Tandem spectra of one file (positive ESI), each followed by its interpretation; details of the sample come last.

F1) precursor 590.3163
(86.0960,3)
(104.1057,35) [C5H14NO+]
(146.9797,15) [C2H5NaO4P+]
(184.0710,9)
(367.1896,8)
(385.2709,7)
(407.2520,4)
(503.1826,4)
(531.2437,100) [C27H41NaO7P+ (C3H9N lost)]
(532.2464,31)
(533.2488,6)
(550.3227,6)
(587.3076,4)
(590.3163,14)
Best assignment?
Tentatively the lipid LPC 22:6 (C30H50NO7P, [M+Na]+). (p = 0.62). Retention 6.9 min.

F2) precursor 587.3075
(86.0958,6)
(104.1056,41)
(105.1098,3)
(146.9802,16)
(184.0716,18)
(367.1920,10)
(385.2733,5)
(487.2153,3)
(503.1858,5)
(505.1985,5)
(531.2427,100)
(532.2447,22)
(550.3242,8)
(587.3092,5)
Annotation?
Neutral losses: C4H8 to 531.2427. Low-mass fragments fit 104.1056 C5H14NO+, 86.0958 C5H12N+. Possible markers: 104.1056 (choline). Retention 6.9 min.

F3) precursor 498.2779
(88.0390,6) [C3H6NO2+]
(98.9845,4) [H4O4P+]
(155.0087,12) [C3H8O5P+]
(173.0181,9) [C3H10O6P+]
(184.0713,52) [C5H15NO4P+]
(185.0757,4)
(239.2379,3)
(313.2706,100) [C19H37O3+ (C3H8NO6P lost)]
(314.2735,25)
(315.2747,3)
(326.2667,14) [C19H36NO3+ (C3H9O6P lost)]
(327.2658,4)
(393.2381,5) [C19H38O6P+ (C3H7NO3 lost)]
What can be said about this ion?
Likely the lipid LPS 16:0 (C22H44NO9P, [M+H]+). (p = 0.70). Retention 6.9 min.

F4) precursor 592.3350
(86.0964,3)
(104.1065,31) [C5H14NO+]
(105.1116,4)
(146.9792,13)
(184.0711,45)
(369.2113,4) [C18H35NaO4P+]
(387.2881,6)
(388.2834,4)
(505.2042,5)
(533.2595,100) [C27H43NaO7P+ (C3H9N lost)]
(534.2641,33)
(535.2626,6)
(552.3345,5)
(592.3311,15) [precursor]
Best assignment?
Tentatively the lipid LPC 22:5 (C30H52NO7P, [M+Na]+). (p = 0.55). Retention 7.0 min.

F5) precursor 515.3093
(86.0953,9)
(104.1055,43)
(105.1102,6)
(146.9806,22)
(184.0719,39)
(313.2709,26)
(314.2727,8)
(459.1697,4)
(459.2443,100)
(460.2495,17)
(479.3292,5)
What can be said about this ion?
Neutral losses: C4H8 to 459.2443. Low-mass fragments fit 104.1055 C5H14NO+, 86.0953 C5H12N+. Possible markers: 104.1055 (choline). Formula candidates: C29H43N2O6+ (score 0.11, explains 86%). Retention 7.0 min.

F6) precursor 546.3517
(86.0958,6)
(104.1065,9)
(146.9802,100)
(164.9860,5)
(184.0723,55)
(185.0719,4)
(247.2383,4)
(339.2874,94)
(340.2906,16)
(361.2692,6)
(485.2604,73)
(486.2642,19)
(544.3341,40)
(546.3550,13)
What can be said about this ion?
The ion is C28H53NO7P+. Retention 7.1 min.

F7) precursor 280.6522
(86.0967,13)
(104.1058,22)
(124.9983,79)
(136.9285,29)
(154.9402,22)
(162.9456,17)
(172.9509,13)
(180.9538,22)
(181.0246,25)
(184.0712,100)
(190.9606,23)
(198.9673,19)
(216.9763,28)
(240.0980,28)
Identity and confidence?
No confident match or formula. Retention 7.1 min.

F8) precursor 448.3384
(85.0285,22) [C4H5O2+]
(93.0684,6) [C7H9+]
(119.0832,6) [C9H11+]
(121.0993,5) [C9H13+]
(131.0864,5) [C10H11+]
(133.1011,9) [C10H13+]
(144.0997,12) [C7H14NO2+]
(147.1146,5) [C11H15+]
(149.0944,5) [C10H13O+]
(157.0499,7) [C7H9O4+]
(171.1155,6) [C13H15+]
(184.0705,5)
(203.1699,4)
(448.3389,100) [precursor]
Best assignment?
The ion is C27H46NO4+. Likely class: Fatty Acyls. A better scan would help confirm this. (p = 0.94). Retention 7.1 min.

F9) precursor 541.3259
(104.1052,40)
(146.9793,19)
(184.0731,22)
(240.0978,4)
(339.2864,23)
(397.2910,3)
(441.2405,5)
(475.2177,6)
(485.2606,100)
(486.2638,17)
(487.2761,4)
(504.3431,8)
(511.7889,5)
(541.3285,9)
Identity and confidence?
Neutral losses: C4H8 to 485.2606. Low-mass fragments fit 104.1052 C5H14NO+. Possible markers: 104.1052 (choline). Retention 7.2 min.

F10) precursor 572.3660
(86.0979,4)
(104.1041,12)
(124.9988,8) [C2H6O4P+]
(184.0718,100) [C5H15NO4P+]
(185.0720,5)
(258.1001,5)
(287.1303,5)
(570.3501,6)
(572.3699,11) [precursor]
Annotation?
Tentatively the lipid LPC 22:4 (C30H54NO7P, [M+H]+). (p = 0.52). Retention 7.2 min.

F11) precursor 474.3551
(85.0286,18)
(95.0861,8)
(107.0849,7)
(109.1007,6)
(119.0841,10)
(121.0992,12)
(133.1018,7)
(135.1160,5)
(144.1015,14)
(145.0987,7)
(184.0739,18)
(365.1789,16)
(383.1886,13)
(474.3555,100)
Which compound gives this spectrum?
Low-mass fragments fit 95.0861 C7H11+, 85.0286 C4H5O2+. Retention 7.3 min.

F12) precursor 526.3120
(85.1014,3)
(88.0403,6) [C3H6NO2+]
(98.9837,10) [H4O4P+]
(106.0497,5) [C3H8NO3+]
(124.9992,7) [C2H6O4P+]
(155.0100,10)
(173.0196,10) [C3H10O6P+]
(184.0721,100)
(185.0772,7)
(341.3036,95) [C21H41O3+ (C3H8NO6P lost)]
(342.3087,22)
(354.3003,13) [C21H40NO3+ (C3H9O6P lost)]
(421.2712,4)
(524.3686,6)
Annotation?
Tentatively the lipid LPS 18:0 (C24H48NO9P, [M+H]+). (p = 0.58). Retention 7.5 min.

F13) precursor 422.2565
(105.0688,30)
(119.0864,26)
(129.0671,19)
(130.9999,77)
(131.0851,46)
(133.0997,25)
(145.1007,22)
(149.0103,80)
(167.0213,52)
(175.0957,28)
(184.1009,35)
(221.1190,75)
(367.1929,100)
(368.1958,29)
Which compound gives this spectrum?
No confident match or formula. Retention 8.1 min.

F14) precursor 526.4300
(133.0868,100)
(327.1951,37) [C14H31O8+ (C13H29N lost)]
(341.1775,95)
What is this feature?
Ion formula probably C27H60NO8+. Likely class: Organooxygen compounds. A better scan would help confirm this. (p = 0.78). Retention 8.2 min.

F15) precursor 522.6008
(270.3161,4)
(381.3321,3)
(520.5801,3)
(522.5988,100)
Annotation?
Ion formula probably C36H76N+. A better scan would help confirm this. Retention 9.4 min.

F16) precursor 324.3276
(72.0444,2) [C3H6NO+]
(306.3156,16) [C21H40N+ (H2O lost)]
(307.3205,3)
(324.3262,100) [precursor]
Identity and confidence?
Ion C21H42NO+, likely [M+H]+ of C21H41NO; structure open. (p = 0.76). Retention 9.6 min.

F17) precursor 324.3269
(306.3142,23) [C21H40N+ (H2O lost)]
(307.3240,7)
(324.3267,100) [precursor]
Which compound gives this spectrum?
Ion C21H42NO+, likely [M+H]+ of C21H41NO; structure open. (p = 0.76). Retention 9.6 min.

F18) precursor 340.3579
(88.0759,12) [C4H10NO+]
(338.3398,8)
(340.3574,100) [precursor]
Identity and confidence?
Ion C22H46NO+, likely [M+H]+ of C22H45NO; structure open. A better scan would help confirm this. (p = 0.86). Retention 10.0 min.
Ranked candidates for C22H45NO [M+H]+: 4-octadecylmorpholine, CCCCCCCCCCCCCCCCCCN1CCOCC1: 13% | N-octadecylbutanamide, CCCCCCCCCCCCCCCCCCNC(=O)CCC: 3% | something else: 84%

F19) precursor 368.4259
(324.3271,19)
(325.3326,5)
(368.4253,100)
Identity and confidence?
Ion formula probably C25H54N+. A better scan would help confirm this. Retention 10.0 min.

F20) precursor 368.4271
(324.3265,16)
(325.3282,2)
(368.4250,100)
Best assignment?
Ion formula probably C25H54N+. A better scan would help confirm this. Retention 10.0 min.

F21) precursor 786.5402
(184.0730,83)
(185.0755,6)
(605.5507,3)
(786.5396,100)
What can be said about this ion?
Ion formula probably C46H77NO7P+. Another ion of the same compound would help confirm this. (p = 0.77). Retention 10.1 min.

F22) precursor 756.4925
(87.0435,2) [C4H7O2+]
(157.1197,1) [C9H17O2+]
(184.0735,16)
(185.0751,2)
(417.2497,2) [C25H38O3P+]
(475.2857,1) [C31H39O4+]
(533.3279,2)
(649.4138,1) [C37H62O7P+ (C7H9N lost)]
(650.4278,1) [C40H61NO4P+ (C4H10O3 lost)]
(707.4507,1)
(733.4933,5)
(734.0016,4)
(734.4899,2)
(756.4952,100) [precursor]
Best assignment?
Tentatively the lipid PC 36:8 (C44H72NO8P, [M+H-H2O]+). A better scan would help confirm this. (p = 0.70). Retention 10.3 min.

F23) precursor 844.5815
(157.1149,1)
(175.1322,1) [C9H19O3+]
(184.0732,7)
(215.1476,1)
(273.1935,1)
(389.2534,2)
(447.2913,1)
(505.3376,1) [C30H50O4P+]
(563.3776,2)
(621.4214,2) [C36H62O6P+]
(679.4590,2)
(841.6807,2)
(842.6955,2)
(844.5825,100) [precursor]
Identity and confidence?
Ion formula probably C49H83NO8P+. A better scan would help confirm this. (p = 0.73). Retention 10.5 min.

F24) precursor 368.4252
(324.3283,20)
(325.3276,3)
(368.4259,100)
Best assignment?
Ion formula probably C25H54N+. A better scan would help confirm this. Retention 10.5 min.

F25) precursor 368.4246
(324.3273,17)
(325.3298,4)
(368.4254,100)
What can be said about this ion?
Ion formula probably C25H54N+. A better scan would help confirm this. Retention 10.6 min.

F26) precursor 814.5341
(184.0726,18)
(185.0798,1) [C9H13O4+]
(200.1207,1)
(417.2484,1)
(475.2904,2) [C28H44O4P+]
(533.3248,2)
(591.3724,2)
(649.4145,2)
(707.4616,1) [C40H68O8P+ (C7H9N lost)]
(765.4946,3)
(791.5434,2)
(792.0419,1)
(792.5405,2)
(814.5345,100) [precursor]
Which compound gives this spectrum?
Ion formula probably C47H77NO8P+. A better scan would help confirm this. (p = 0.83). Retention 10.6 min.

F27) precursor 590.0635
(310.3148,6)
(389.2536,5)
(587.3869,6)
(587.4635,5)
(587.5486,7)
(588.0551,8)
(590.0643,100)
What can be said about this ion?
Likely inorganic or metal-containing ion. A better scan would help confirm this. (p = 0.60). Retention 10.7 min.

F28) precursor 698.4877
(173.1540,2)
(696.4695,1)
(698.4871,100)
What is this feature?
Ion formula probably C39H70O8P+. The selected precursor is its M+1 isotope peak. (p = 0.51). Retention 10.8 min.

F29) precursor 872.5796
(99.0817,2)
(157.1180,2)
(184.0722,11)
(200.1223,4)
(229.1436,2) [C12H21O4+]
(533.3274,2) [C34H45O5+]
(534.3493,3)
(591.3759,3) [C34H56O6P+]
(649.4148,3) [C37H62O7P+]
(707.4597,3)
(765.4969,2)
(849.5656,2)
(870.6129,2)
(872.5745,100) [precursor]
Identity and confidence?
Ion formula probably C50H83NO9P+. (p = 0.52). Retention 10.9 min.

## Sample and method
Source given for the study: food metagenome
Acquired on: maXis
Sample metadata: material: Mackerel_raw; setting: solid material, frozen; extract: ethanol-water (19:1); method: C18 reverse phase UHPLC, ESI positive, Bruker maXis impact HD
Study: GFOP - Food - Beverage - Data set 1
Keywords: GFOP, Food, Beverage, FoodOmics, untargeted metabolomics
